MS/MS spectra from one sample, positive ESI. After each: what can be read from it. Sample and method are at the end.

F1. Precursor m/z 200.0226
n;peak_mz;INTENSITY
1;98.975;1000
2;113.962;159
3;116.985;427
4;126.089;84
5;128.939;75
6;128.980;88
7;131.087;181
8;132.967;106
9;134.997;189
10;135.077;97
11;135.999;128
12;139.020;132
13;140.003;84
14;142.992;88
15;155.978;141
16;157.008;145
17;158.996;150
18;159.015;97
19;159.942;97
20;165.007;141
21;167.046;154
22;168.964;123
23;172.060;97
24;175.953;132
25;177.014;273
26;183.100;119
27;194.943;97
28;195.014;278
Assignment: Reads as calcium adduct ion (CaC6H10NO4+). A better scan would help confirm this. Estimated probability 0.94. RT = 4.5 min

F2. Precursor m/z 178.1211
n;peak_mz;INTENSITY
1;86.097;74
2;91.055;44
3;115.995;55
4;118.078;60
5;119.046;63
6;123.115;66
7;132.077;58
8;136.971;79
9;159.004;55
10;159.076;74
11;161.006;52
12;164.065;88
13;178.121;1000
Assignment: Losses from the precursor: C3H9N to 119.046. Tentative composition C11H16NO+. A better scan would help confirm this. RT = 4.6 min

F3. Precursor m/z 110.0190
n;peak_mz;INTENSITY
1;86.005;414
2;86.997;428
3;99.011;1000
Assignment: Reads as magnesium adduct ion (MgC2H7O2Na+). A better scan would help confirm this. Estimated probability 0.79. RT = 4.6 min

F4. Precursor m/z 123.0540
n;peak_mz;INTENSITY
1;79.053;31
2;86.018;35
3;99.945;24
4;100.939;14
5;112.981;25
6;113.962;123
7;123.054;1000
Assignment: Likely inorganic or metal-containing ion. Estimated probability 0.80. RT = 4.7 min

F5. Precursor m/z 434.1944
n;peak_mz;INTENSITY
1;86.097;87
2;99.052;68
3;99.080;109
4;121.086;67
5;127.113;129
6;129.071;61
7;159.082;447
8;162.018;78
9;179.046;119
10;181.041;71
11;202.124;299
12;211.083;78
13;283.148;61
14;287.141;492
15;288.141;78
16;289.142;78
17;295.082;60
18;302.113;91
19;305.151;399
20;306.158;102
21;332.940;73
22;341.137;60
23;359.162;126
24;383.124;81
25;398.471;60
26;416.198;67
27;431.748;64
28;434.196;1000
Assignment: Losses from the precursor: C2H5NO2 to 359.162, C5H7NO3 to 305.151. C18H32N3O7S+; most likely C18H31N3O7S as [M+H]+. No structure assigned. Class: Carboxylic acids and derivatives. A better scan would help confirm this. Estimated probability 0.90. RT = 4.7 min.
Chance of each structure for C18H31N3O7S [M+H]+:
- 15% CCCCCC(=O)CCSCC(NC(=O)CCC(N)C(=O)O)C(=O)NCC(=O)O (in silico)
- 85% other

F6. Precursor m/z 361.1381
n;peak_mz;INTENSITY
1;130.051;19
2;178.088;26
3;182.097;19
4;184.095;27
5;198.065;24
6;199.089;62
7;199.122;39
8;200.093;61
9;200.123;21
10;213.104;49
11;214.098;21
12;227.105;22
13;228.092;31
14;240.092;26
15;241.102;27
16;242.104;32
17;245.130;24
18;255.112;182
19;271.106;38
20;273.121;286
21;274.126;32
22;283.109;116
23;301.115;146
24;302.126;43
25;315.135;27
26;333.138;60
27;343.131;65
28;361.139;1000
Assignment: Losses from the precursor: C2H4O2 to 301.115. Main product ions: 301.115 C16H17N2O4+, 273.121 C15H17N2O3+, 255.112 C15H15N2O2+, 199.122 C13H15N2+. C18H21N2O6+; most likely C18H20N2O6 as [M+H]+. No structure assigned. Estimated probability 0.81. RT = 4.8 min

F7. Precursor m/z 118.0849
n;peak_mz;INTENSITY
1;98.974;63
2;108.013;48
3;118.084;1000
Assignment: Tentative composition C5H12NO2+. A better scan would help confirm this. RT = 4.9 min

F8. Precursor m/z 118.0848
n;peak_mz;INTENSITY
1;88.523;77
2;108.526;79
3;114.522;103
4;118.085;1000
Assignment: Tentative composition C5H12NO2+. A better scan would help confirm this. RT = 5.0 min

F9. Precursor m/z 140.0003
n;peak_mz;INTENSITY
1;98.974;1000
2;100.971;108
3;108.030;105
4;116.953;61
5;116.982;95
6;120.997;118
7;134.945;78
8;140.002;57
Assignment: Likely inorganic or metal-containing ion. Estimated probability 0.80. RT = 5.0 min

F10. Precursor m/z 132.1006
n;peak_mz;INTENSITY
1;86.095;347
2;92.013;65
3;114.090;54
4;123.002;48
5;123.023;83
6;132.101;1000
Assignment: Losses from the precursor: H2O to 114.090, CH2O2 to 86.095. Main product ions: 114.090 C6H12NO+, 86.095 C5H12N+. C6H14NO2+; most likely C6H13NO2 as [M+H]+. No structure assigned. Estimated probability 0.88. RT = 5.5 min.
Chance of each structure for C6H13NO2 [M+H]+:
- 29% Isoleucine, CCC(C)C(N)C(=O)O
- 3% Leucine, CC(C)CC(N)C(=O)O
- 68% other

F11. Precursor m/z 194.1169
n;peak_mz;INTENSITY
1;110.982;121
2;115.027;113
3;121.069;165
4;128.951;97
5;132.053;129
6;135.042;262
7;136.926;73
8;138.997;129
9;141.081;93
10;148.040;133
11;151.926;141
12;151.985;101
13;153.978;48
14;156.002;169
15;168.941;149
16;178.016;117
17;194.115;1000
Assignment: Losses from the precursor: C3H9N to 135.042. Tentative composition C11H16NO2+. Much of the strong signal is not assigned to this ion. RT = 5.7 min

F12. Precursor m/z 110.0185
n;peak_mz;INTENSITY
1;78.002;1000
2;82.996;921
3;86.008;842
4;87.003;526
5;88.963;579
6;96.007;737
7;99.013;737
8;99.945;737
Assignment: Reads as magnesium adduct ion (MgC2H7O2Na+). A better scan would help confirm this. Estimated probability 0.78. RT = 5.7 min

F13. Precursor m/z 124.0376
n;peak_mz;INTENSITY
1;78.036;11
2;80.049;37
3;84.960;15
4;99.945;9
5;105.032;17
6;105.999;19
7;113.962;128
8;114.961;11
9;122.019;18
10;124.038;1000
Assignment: Losses from the precursor: CO2 to 80.049. By mass alone: 80.049 C5H6N+. Formula: undetermined. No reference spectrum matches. RT = 5.8 min

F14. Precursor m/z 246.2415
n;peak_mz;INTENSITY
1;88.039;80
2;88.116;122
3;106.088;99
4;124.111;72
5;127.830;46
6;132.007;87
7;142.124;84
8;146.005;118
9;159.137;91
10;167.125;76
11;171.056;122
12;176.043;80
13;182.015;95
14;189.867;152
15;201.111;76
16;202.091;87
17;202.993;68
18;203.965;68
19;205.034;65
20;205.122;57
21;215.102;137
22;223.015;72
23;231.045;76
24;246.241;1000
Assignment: Tentative composition C14H32NO2+. A better scan would help confirm this. RT = 5.9 min

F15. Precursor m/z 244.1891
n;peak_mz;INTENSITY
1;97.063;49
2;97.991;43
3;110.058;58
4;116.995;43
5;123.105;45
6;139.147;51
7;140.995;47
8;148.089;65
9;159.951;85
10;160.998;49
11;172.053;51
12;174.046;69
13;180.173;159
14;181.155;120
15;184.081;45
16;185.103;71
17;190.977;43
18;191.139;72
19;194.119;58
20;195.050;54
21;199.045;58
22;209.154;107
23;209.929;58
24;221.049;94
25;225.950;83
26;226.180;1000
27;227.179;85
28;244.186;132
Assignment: Losses from the precursor: CH2O2 + H2O to 180.173. Fragment formulas: 226.180 C13H24NO2+, 180.173 C12H22N+, 139.147 C10H19+. C13H26NO3+; most likely C13H25NO3 as [M+H]+. No structure assigned. Estimated probability 0.80. RT = 6.0 min

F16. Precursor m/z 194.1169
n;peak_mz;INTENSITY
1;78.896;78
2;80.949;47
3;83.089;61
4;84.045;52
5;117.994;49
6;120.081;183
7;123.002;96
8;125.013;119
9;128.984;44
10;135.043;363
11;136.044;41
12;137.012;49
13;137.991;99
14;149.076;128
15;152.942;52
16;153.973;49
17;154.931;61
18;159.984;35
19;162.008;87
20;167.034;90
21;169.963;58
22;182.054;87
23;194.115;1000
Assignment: Losses from the precursor: C3H9N to 135.043. Fragments: 135.043 C8H7O2+, 120.081 C8H10N+. C11H16NO2+; most likely C11H15NO2 as [M+H]+. No structure assigned. RT = 6.1 min

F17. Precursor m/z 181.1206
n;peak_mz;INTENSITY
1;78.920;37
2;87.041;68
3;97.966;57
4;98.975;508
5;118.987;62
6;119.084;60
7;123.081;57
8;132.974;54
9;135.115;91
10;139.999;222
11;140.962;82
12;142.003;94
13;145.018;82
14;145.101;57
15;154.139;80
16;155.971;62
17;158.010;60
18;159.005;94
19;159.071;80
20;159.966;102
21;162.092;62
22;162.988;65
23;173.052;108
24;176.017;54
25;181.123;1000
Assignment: Losses from the precursor: CH2O2 to 135.115. By mass alone: 123.081 C8H11O+, 119.084 C9H11+. Formula: undetermined. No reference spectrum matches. RT = 6.1 min

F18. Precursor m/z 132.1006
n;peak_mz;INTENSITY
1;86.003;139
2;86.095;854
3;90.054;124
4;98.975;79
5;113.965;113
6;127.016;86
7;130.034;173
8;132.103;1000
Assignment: Losses from the precursor: C3H6 to 90.054, CH2O2 to 86.095. By mass alone: 90.054 C3H8NO2+, 86.095 C5H12N+. Commonly read as 86.095 (leucine or isoleucine immonium), though other structures fit. Candidate ion formulas, none certain: C6H14NO2+, score 0.31. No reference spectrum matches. RT = 6.1 min

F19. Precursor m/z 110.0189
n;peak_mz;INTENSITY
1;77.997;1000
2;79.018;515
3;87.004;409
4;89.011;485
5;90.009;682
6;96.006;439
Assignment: Reads as magnesium adduct ion (MgC2H7O2Na+). A better scan would help confirm this. Estimated probability 0.75. RT = 6.3 min

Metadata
Organism: Mus musculus
Instrument: Bruker impact HD (Q-TOF)
Run details: time: embryonic day 15.5
Title: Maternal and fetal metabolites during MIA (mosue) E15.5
